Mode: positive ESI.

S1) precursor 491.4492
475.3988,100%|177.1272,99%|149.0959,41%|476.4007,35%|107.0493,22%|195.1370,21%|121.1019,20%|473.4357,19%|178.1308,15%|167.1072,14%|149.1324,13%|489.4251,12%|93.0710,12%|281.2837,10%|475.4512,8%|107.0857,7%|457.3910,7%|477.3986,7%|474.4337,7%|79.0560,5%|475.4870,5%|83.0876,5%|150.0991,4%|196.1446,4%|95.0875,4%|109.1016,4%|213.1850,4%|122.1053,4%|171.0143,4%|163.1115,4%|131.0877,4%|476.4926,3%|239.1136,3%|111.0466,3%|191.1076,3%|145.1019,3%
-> Losses from the precursor: H2O to 473.4357. Low-mass fragments fit 107.0857 C8H11+, 107.0493 C7H7O+. No confident formula. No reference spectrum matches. Elutes at 17.9 min.

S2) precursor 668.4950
177.0552,100% (C10H9O3+)|177.1278,20% (C12H17O+)|178.0583,12%|107.0495,7% (C7H7O+)|145.0289,7% (C9H5O2+)|173.0958,5% (C12H13O+)|651.4611,4%|178.1311,3%
-> Tentative composition C41H66NO6+. Estimated probability 0.64. Elutes at 18.0 min.

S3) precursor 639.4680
177.0549,100% (C10H9O3+)|177.1275,23% (C12H17O+)|178.0584,12%|107.0497,9% (C7H7O+)|145.0279,8% (C9H5O2+)|175.1115,5% (C12H15O+)|133.0647,3%|173.0954,2%|178.1302,2%
-> Tentative composition C40H63O6+. This ion alone may not settle the call. Estimated probability 0.53. Elutes at 18.0 min.

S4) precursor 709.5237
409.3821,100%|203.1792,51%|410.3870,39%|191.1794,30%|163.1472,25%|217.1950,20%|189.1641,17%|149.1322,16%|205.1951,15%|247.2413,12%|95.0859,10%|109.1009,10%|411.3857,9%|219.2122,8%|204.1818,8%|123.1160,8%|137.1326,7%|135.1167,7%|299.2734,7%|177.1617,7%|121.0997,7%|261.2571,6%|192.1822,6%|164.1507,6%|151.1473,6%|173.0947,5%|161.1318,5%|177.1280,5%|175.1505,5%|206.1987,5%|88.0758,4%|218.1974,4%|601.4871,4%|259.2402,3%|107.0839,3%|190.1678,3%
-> Low-mass fragments fit 137.1326 C10H17+, 135.1167 C10H15+, 109.1009 C8H13+, 95.0859 C7H11+. No confident formula. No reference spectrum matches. Elutes at 18.0 min.

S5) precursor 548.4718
175.1119,100% (C12H15O+)|133.1003,22%|193.1220,19% (C12H17O2+)|147.1169,16%|176.1150,13%|531.4393,11% (C34H59O4+ (loss of NH3))|133.0653,7% (C9H9O+)|532.4429,4%|105.0694,3%|131.0868,3%|157.1007,3%|177.1207,2%|147.0811,2%|134.1043,2%
-> Likely formula C34H58O4 ([M+NH4]+, ion C34H62NO4+). Estimated probability 0.88. Elutes at 18.1 min.

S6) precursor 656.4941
177.0548,100% (C10H9O3+)|177.1273,19% (C12H17O+)|178.0583,12%|145.0283,7% (C9H5O2+)|107.0493,5% (C7H7O+)|173.0959,3%|178.1308,3%
-> Tentative composition C40H66NO6+. Estimated probability 0.54. Elutes at 18.2 min.

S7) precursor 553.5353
88.0753,100% (C4H10NO+)|495.4760,93% (C32H63O3+ (loss of C2H6N2))|175.1114,73% (C12H15O+)|133.0631,31%|177.1267,27% (C12H17O+)|477.4619,26%|107.0483,21%|147.1179,19%|105.0693,16% (C8H9+)|257.2499,15%|139.1451,14%|149.0969,13% (C10H13O+)|95.0858,13% (C7H11+)|83.0921,12%|496.4776,12%|123.1161,11% (C9H15+)|535.3771,10%|551.6320,9%|459.4647,9%|183.1743,9% (C12H23O+)|151.1525,8%|97.1063,8%|158.1109,7%|551.5886,7%|347.3265,7% (C19H43N2O3+)|133.0920,7%|99.1167,7% (C7H15+)|121.0621,6%|102.0903,6%|81.0690,6% (C6H9+)|93.0703,6% (C7H9+)|111.1188,6%|134.0675,6%|239.2369,6% (C16H31O+)|279.3295,6%|258.2516,6%
-> Tentative composition C34H69N2O3+. This ion alone may not settle the call. Estimated probability 0.61. Elutes at 18.2 min.

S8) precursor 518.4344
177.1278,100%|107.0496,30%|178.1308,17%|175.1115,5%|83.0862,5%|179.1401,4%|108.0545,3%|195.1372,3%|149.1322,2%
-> Low-mass fragments fit 107.0496 C7H7O+, 83.0862 C6H11+. Formula candidates: C31H56N3O3+ (88% of fragment height). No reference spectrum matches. Elutes at 18.2 min.

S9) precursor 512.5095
495.4753,100% (C32H63O3+ (loss of NH3))|496.4804,45%|477.4645,40%|137.1315,23%|109.1007,22% (C8H13+)|95.0854,20% (C7H11+)|121.1010,20%|111.1164,20% (C8H15+)|175.1125,20%|149.1318,18%|81.0702,17% (C6H9+)|177.1254,17%|459.4537,16%|97.1016,16% (C7H13+)|435.4555,16% (C30H59O+ (loss of C2H7NO2))|107.0509,15%|217.1962,13% (C16H25+)|135.1175,13% (C10H15+)|478.4662,12%|163.1476,12% (C12H19+)|123.1174,11% (C9H15+)|83.0862,10% (C6H11+)|125.1320,9% (C9H17+)|436.4622,9%|107.0843,9%|460.4582,7%|119.0835,7%|191.1788,7% (C14H23+)|203.1755,7%|175.1456,6%|181.1937,6%|189.1624,6%|147.1178,6%|183.1808,5%|133.0996,5%|133.0645,5%
-> Tentative composition C32H66NO3+. Estimated probability 0.61. Elutes at 18.3 min.

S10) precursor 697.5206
409.3805,100% (C25H49N2O2+)|173.0948,89%|191.1800,87% (C14H23+)|423.3624,77% (C30H47O+)|407.3645,71% (C25H47N2O2+)|177.1264,59%|174.0978,48%|205.1940,44%|410.3845,43%|177.1634,41% (C13H21+)|425.3770,39% (C30H49O+)|109.1009,38% (C8H13+)|175.1128,37% (C12H15O+)|271.2018,36% (C14H27N2O3+)|135.1162,30% (C10H15+)|217.1925,29%|175.1487,28% (C13H19+)|201.1626,28%|123.1156,28%|271.2383,28% (C15H31N2O2+)|423.3990,25% (C31H51+)|405.3539,23% (C30H45+)|149.1318,23%|231.2079,23% (C12H27N2O2+)|215.1788,23% (C16H23+)|95.0865,22% (C7H11+)|203.1804,22% (C15H23+)|163.1484,22% (C12H19+)|259.2416,21% (C19H31+)|79.0558,21%|145.0617,20% (C5H9N2O3+)|219.2115,20% (C16H27+)|424.3663,19%|137.1300,18%|133.0656,17% (C9H9O+)|145.0993,17%
-> Tentative composition C42H69N2O6+. This ion alone may not settle the call. Estimated probability 0.53. Elutes at 18.3 min.

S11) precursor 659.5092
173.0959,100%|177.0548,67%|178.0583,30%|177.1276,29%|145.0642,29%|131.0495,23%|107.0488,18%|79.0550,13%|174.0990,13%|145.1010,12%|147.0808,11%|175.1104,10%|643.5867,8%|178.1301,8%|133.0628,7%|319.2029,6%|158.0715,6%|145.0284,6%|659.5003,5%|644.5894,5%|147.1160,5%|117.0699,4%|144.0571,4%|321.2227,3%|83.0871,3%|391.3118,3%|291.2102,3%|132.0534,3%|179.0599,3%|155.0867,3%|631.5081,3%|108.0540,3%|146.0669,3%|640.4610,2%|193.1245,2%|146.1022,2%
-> Low-mass fragments fit 158.0715 C9H8N3+, 145.1010 C11H13+, 79.0550 C6H7+. No confident formula. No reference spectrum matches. Elutes at 18.4 min.

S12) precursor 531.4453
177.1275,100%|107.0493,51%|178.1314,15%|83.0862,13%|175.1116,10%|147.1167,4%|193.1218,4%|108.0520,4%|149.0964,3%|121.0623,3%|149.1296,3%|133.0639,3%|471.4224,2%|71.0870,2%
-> Formula candidates: C34H59O4+ (64% of fragment height). The first would be C34H58O4 as [M+H]+. If C34H59O4+: fragments: 193.1218 C12H17O2+, 177.1275 C12H17O+, 175.1116 C12H15O+, 107.0493 C7H7O+, 83.0862 C6H11+. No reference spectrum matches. Elutes at 18.5 min.

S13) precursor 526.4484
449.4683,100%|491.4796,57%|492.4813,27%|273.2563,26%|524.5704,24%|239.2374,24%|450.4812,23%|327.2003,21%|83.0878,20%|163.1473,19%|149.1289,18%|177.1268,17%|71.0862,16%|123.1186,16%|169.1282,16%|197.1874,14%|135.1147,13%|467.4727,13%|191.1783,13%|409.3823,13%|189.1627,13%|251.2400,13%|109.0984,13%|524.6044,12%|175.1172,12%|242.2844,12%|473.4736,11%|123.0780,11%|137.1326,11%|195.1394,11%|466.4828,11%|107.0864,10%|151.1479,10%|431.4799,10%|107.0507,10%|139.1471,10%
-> Low-mass fragments fit 151.1479 C11H19+, 137.1326 C10H17+, 107.0864 C8H11+, 71.0862 C5H11+. No confident formula. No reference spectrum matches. Elutes at 18.6 min.

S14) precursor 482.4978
465.4668,100% (C31H61O2+ (loss of NH3))|466.4699,38%|449.4699,19%|467.4735,7%|450.4740,4%
-> Likely formula C31H60O2 ([M+NH4]+, ion C31H64NO2+). Estimated probability 0.77. Elutes at 18.6 min.
Chance of each structure for C31H60O2 [M+NH4]+: 12,14-Hentriacontanedione, CCCCCCCCCCCCCCCCCC(=O)CC(=O)CCCCCCCCCCC, p=8%; hentriacontane-2,20-dione, CCCCCCCCCCCC(=O)CCCCCCCCCCCCCCCCCC(C)=O, p=5%; hentriacontane-2,18-dione, CCCCCCCCCCCCCC(=O)CCCCCCCCCCCCCCCC(C)=O, p=3%; not listed, p=84%

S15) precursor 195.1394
149.1322,100%|107.0860,54% (C8H11+ (loss of C4H8O2))|177.1281,38% (C12H17O+ (loss of H2O))|107.0502,37% (C7H7O+ (loss of C5H12O))|195.1402,35% (C12H19O2+ (precursor))|150.1357,31%|109.0997,25%|95.0846,21%|93.0705,20% (C7H9+)|95.0495,17% (C6H7O+)|160.1196,16%|111.0458,15%|137.0739,14%|121.0664,13%|81.0715,13%|91.0561,13%|133.0759,13%|97.0625,12%|125.0636,12%|135.1167,11% (C10H15+ (loss of C2H4O2))|127.0763,11% (C7H11O2+ (loss of C5H8))|139.0773,10%|114.1320,9%|79.0554,9%|78.0880,8%|94.0739,8%|108.0916,8%|137.9211,7%|135.0830,7%|153.0699,7%|108.0523,7%|70.0302,7%|89.0752,7%|153.0945,7%|83.0840,6%|121.1646,6%
-> Tentative composition C12H19O2+. The call may need more than this one scan. Estimated probability 0.82. Elutes at 18.8 min.

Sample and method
Species: Euphorbia hyssopifolia
Instrument: Maxis II q-TOF
Preparation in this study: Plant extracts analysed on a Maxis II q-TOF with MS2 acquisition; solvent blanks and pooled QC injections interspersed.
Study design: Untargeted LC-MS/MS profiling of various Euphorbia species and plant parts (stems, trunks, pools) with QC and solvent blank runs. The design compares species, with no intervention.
Material: stem
Study: Various plant parts
Keywords: Euphorbia, LC-MS
